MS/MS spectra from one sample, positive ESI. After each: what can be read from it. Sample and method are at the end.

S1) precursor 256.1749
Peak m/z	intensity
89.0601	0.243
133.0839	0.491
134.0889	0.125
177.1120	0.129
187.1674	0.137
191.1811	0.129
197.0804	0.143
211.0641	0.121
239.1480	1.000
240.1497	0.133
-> Ion formula C10H26NO6+; adduct and structure open. This scan alone may not settle the call. Elutes at 111 s.

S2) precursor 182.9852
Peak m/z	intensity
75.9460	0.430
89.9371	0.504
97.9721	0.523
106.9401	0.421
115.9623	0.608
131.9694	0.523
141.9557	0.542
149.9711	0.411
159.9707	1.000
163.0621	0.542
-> Likely inorganic or metal-containing ion. This scan alone may not settle the call. Elutes at 116 s.

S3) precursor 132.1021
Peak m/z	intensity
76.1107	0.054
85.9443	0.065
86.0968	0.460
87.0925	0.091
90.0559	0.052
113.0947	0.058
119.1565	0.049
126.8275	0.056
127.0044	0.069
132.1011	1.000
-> C6H14NO2+; most likely C6H13NO2 as [M+H]+. No structure assigned. Class: Carboxylic acids and derivatives. Elutes at 119 s.
Peak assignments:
132.1011 = C6H14NO2+ precursor
90.0559 = C3H8NO2+
86.0968 = C5H12N+
Ranked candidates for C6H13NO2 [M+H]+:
Isoleucine, CCC(C)C(N)C(=O)O (9%)
Leucine, CC(C)CC(N)C(=O)O (5%)
2-(propylamino)propanoic acid, CCCNC(C)C(=O)O (5%)
other (81%)

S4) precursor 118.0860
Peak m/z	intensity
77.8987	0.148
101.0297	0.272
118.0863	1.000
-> Tentative composition C5H12NO2+. This scan alone may not settle the call. Elutes at 119 s.

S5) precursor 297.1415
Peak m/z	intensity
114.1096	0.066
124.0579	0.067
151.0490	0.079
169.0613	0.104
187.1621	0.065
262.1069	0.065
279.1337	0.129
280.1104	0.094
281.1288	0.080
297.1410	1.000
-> Tentative composition C12H22N2NaO5+. This scan alone may not settle the call. Elutes at 121 s.

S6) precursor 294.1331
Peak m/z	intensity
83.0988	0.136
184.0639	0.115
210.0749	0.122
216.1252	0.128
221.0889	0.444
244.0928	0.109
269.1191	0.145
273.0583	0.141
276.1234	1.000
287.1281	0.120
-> Tentative composition C15H20NO5+. Elutes at 124 s.

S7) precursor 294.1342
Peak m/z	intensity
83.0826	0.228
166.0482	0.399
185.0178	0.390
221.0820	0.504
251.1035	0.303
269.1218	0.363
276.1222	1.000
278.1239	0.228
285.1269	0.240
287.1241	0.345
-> Tentative composition C15H20NO5+. Some main peaks are unassigned, so the spectrum may be mixed. Elutes at 126 s.

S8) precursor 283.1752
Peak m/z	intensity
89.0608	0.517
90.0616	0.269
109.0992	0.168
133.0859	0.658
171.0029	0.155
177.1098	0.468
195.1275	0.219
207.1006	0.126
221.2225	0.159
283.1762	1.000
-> [M+H]+ of C12H26O7; a weak lead is Hexaethylene glycol, OCCOCCOCCOCCOCCOCCO or something close to it. Elutes at 130 s.

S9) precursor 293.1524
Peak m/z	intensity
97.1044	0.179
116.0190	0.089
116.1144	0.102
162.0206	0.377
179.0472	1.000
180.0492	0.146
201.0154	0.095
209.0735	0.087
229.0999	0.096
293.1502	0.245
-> [M+H]+ of C12H24N2O4S; a weak lead is S-(1-hydroxy-3-methylhexan-3-yl)-cysteinylglycine, CCCC(C)(CCO)SCC(N)C(=O)NCC(=O)O or something close to it. Class: Carboxylic acids and derivatives. Elutes at 134 s.
Peak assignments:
293.1502 = C12H25N2O4S+ precursor
229.0999 = C10H17N2O2S+
209.0735 = C10H13N2OS+
179.0472 = C5H11N2O3S+
162.0206 = C5H8NO3S+
Ranked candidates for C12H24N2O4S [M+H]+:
S-(1-hydroxy-3-methylhexan-3-yl)-cysteinylglycine, CCCC(C)(CCO)SCC(N)C(=O)NCC(=O)O (68%)
other (32%)

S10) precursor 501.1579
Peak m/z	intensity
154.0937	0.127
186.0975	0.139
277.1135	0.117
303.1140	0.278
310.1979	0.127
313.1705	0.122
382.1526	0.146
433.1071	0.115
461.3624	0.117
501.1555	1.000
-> Tentative composition C20H30NaO13+. This ion alone may not settle the call. Elutes at 136 s.

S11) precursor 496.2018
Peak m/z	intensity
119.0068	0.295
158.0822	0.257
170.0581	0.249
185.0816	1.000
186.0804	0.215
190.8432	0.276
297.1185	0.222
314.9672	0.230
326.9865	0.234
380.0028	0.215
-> Tentative composition C20H34NO13+. This scan alone may not settle the call. Some main peaks are unassigned, so the spectrum may be mixed. Elutes at 136 s.

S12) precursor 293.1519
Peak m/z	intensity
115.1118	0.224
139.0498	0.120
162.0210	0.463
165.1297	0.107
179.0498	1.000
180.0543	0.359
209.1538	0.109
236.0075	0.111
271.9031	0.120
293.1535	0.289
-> Tentative composition C12H25N2O4S+. Elutes at 138 s.
Peak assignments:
293.1535 = C12H25N2O4S+ precursor
179.0498 = C5H11N2O3S+
162.0210 = C5H8NO3S+
139.0498 = C6H7N2O2+
115.1118 = C7H15O+
Ranked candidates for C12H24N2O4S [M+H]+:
S-(1-hydroxy-3-methylhexan-3-yl)-cysteinylglycine, CCCC(C)(CCO)SCC(N)C(=O)NCC(=O)O (38%)
other (62%)

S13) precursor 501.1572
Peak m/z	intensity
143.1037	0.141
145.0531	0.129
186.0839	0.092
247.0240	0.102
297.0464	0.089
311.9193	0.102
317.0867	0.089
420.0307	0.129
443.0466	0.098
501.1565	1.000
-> Tentative composition C20H30NaO13+. This ion alone may not settle the call. Elutes at 139 s.

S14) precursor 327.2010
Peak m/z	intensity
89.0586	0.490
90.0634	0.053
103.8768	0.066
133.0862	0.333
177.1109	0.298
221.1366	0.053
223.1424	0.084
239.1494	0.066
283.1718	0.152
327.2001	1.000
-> [M+H]+ of C14H30O8: heptaethylene glycol, OCCOCCOCCOCCOCCOCCOCCO. Class: Organooxygen compounds. This scan alone may not settle the call. Elutes at 141 s.
Peak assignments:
327.2001 = C14H31O8+ precursor
239.1494 = C10H23O6+ (*OCCOCCOCCOCCOCCO)
221.1366 = C10H21O5+ (*CCOCCOCCOCCOCCO)
177.1109 = C8H17O4+ (*CCOCCOCCOCCO)
133.0862 = C6H13O3+ (*CCOCCOCCO)
89.0586 = C4H9O2+ (*CCOCCO)
Ranked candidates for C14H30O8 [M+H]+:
heptaethylene glycol, OCCOCCOCCOCCOCCOCCOCCO (93%)
other (7%)

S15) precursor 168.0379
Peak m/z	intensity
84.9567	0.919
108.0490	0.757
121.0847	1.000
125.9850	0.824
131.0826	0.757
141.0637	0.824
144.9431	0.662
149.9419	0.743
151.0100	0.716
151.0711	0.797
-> Mass differences fit NH3 to 151.0100. No confident formula. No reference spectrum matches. Elutes at 144 s.

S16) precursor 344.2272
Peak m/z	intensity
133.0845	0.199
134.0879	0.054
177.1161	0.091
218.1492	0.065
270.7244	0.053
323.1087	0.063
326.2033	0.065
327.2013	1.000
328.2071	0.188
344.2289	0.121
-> [M+NH4]+ of C14H30O8: heptaethylene glycol, OCCOCCOCCOCCOCCOCCOCCO. This scan alone may not settle the call. Elutes at 144 s.
Peak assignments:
344.2289 = C14H34NO8+ precursor
327.2013 = C14H31O8+
133.0845 = C6H13O3+ (*CCOCCOCCO)
Ranked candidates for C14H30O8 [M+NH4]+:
heptaethylene glycol, OCCOCCOCCOCCOCCOCCOCCO (91%)
other (9%)

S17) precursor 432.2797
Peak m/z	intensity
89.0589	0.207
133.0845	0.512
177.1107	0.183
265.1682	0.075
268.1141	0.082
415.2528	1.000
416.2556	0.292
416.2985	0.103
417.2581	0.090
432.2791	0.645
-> Tentative composition C18H42NO10+. This ion alone may not settle the call. Elutes at 156 s.
Peak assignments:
432.2791 = C18H42NO10+ precursor
415.2528 = C18H39O10+
177.1107 = C8H17O4+
133.0845 = C6H13O3+
89.0589 = C4H9O2+

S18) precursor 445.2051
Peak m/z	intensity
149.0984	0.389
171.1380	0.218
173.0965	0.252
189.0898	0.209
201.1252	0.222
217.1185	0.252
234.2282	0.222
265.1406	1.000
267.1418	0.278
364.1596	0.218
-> Ion formula C21H33O10+; adduct and structure open. This scan alone may not settle the call. Some main peaks are unassigned, so the spectrum may be mixed. Elutes at 156 s.

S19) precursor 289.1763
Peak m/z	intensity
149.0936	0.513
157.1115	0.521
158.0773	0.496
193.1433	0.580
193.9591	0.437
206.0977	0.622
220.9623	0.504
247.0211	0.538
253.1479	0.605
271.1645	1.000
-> Tentative composition C13H25N2O5+. This scan alone may not settle the call. Some main peaks are unassigned, so the spectrum may be mixed. Elutes at 160 s.

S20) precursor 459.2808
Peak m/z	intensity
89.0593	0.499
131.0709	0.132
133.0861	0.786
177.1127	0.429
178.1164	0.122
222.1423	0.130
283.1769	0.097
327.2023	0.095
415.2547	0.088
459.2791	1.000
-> [M+H]+ of C20H42O11, probably decaethylene glycol, OCCOCCOCCOCCOCCOCCOCCOCCOCCOCCO. Elutes at 163 s.
Peak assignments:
459.2791 = C20H43O11+ precursor
415.2547 = C18H39O10+
327.2023 = C14H31O8+ (*OCCOCCOCCOCCOCCOCCOCCO)
283.1769 = C12H27O7+ (*OCCOCCOCCOCCOCCOCCO)
177.1127 = C8H17O4+ (*CCOCCOCCOCCO)
133.0861 = C6H13O3+ (*CCOCCOCCO)
131.0709 = C6H11O3+
89.0593 = C4H9O2+ (*CCOCCO)
Ranked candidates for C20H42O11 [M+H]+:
decaethylene glycol, OCCOCCOCCOCCOCCOCCOCCOCCOCCOCCO (85%)
other (15%)

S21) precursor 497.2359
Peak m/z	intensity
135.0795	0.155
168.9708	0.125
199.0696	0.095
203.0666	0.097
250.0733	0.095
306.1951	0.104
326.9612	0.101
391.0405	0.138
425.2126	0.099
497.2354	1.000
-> Tentative composition C20H42KO11+. This ion alone may not settle the call. Elutes at 165 s.

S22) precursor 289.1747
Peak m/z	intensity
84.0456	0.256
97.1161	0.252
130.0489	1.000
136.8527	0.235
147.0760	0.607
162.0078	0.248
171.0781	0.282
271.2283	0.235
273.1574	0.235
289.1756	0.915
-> Ion formula C13H25N2O5+; adduct and structure open. This scan alone may not settle the call. Elutes at 165 s.

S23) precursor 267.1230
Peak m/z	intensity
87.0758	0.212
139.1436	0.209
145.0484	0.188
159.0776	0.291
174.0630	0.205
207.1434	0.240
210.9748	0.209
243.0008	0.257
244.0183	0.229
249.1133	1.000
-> Ion formula C14H19O5+; adduct and structure open. This scan alone may not settle the call. Some main peaks are unassigned, so the spectrum may be mixed. Elutes at 168 s.

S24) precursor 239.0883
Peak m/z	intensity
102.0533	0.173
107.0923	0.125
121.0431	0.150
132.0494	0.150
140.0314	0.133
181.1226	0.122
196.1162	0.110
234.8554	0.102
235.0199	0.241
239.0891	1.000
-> Tentative composition C10H16NaO5+. This ion alone may not settle the call. Elutes at 169 s.

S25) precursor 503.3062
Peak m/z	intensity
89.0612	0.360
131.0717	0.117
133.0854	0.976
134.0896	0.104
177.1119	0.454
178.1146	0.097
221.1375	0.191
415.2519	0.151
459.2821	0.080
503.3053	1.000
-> [M+H]+ of C22H46O12, probably undecaethylene glycol, OCCOCCOCCOCCOCCOCCOCCOCCOCCOCCOCCO. This scan alone may not settle the call. Elutes at 171 s.
Peak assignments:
503.3053 = C22H47O12+ precursor
459.2821 = C20H43O11+
415.2519 = C18H39O10+ (*OCCOCCOCCOCCOCCOCCOCCOCCOCCO)
221.1375 = C10H21O5+ (*CCOCCOCCOCCOCCO)
177.1119 = C8H17O4+ (*CCOCCOCCOCCO)
133.0854 = C6H13O3+ (*CCOCCOCCO)
Ranked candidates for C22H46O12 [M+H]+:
undecaethylene glycol, OCCOCCOCCOCCOCCOCCOCCOCCOCCOCCOCCO (79%)
other (21%)

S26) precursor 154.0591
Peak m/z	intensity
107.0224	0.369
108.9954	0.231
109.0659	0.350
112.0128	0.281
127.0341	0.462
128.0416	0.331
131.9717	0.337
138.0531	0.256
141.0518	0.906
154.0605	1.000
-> Mass differences fit C3H6 to 112.0128. No confident formula. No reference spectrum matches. Elutes at 171 s.

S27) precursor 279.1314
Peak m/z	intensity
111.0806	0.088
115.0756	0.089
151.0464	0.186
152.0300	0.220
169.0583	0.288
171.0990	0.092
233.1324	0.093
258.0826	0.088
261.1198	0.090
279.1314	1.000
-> Ion formula C12H20N2NaO4+; adduct and structure open. This ion alone may not settle the call. Elutes at 175 s.

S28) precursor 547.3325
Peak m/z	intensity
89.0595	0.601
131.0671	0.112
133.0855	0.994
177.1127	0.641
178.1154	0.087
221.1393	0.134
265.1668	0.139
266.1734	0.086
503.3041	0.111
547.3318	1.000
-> [M+H]+ of C24H50O13; best candidate, uncertain: dodecaethylene glycol, OCCOCCOCCOCCOCCOCCOCCOCCOCCOCCOCCOCCO. Elutes at 176 s.
Peak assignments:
547.3318 = C24H51O13+ precursor
503.3041 = C22H47O12+
221.1393 = C10H21O5+
177.1127 = C8H17O4+
133.0855 = C6H13O3+
89.0595 = C4H9O2+
Ranked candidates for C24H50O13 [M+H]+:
dodecaethylene glycol, OCCOCCOCCOCCOCCOCCOCCOCCOCCOCCOCCOCCO (68%)
other (32%)

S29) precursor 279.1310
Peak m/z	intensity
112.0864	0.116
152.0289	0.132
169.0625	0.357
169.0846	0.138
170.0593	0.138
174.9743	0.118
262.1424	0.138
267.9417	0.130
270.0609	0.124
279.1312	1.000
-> Ion formula C12H20N2NaO4+; adduct and structure open. This scan alone may not settle the call. Elutes at 176 s.

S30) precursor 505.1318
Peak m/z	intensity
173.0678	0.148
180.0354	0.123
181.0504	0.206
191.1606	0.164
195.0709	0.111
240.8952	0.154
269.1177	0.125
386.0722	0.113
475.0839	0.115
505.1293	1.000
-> Ion formula C22H26NaO12+; adduct and structure open. This ion alone may not settle the call. Elutes at 177 s.

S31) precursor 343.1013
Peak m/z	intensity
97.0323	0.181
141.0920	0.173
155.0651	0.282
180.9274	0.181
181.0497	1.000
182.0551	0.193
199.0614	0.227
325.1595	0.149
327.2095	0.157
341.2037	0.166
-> Tentative composition C15H19O9+. This scan alone may not settle the call. Some main peaks are unassigned, so the spectrum may be mixed. Elutes at 177 s.

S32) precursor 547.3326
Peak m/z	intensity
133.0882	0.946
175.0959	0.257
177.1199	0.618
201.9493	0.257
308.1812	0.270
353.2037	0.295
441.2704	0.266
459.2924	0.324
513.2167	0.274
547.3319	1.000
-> Tentative composition C24H51O13+. This scan alone may not settle the call. Some main peaks are unassigned, so the spectrum may be mixed. Elutes at 178 s.

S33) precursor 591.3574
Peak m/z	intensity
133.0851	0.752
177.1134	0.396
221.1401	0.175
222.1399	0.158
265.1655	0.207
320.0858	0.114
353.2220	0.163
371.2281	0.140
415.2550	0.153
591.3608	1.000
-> [M+H]+ of C26H54O14, probably HO-PEG13-OH, OCCOCCOCCOCCOCCOCCOCCOCCOCCOCCOCCOCCOCCO. Class: Organooxygen compounds. Elutes at 180 s.
Peak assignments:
591.3608 = C26H55O14+ precursor
415.2550 = C18H39O10+ (*OCCOCCOCCOCCOCCOCCOCCOCCOCCO)
371.2281 = C16H35O9+ (*OCCOCCOCCOCCOCCOCCOCCOCCO)
265.1655 = C12H25O6+ (*CCOCCOCCOCCOCCOCCO)
221.1401 = C10H21O5+ (*CCOCCOCCOCCOCCO)
177.1134 = C8H17O4+ (*CCOCCOCCOCCO)
133.0851 = C6H13O3+ (*CCOCCOCCO)
Ranked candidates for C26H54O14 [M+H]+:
HO-PEG13-OH, OCCOCCOCCOCCOCCOCCOCCOCCOCCOCCOCCOCCOCCO (85%)
other (15%)

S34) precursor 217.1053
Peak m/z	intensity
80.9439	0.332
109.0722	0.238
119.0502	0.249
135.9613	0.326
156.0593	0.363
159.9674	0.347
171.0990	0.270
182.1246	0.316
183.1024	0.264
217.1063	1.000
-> Tentative composition C10H17O5+. This scan alone may not settle the call. Elutes at 181 s.

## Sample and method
Species: Homo sapiens
Mass spectrometer: maXis
Method: C18 positive ESI, maXis Q-TOF
Material: skin swab, Armpit
Clinical group: healthy
Time: week 4
Treatment: common beauty products applied
Project: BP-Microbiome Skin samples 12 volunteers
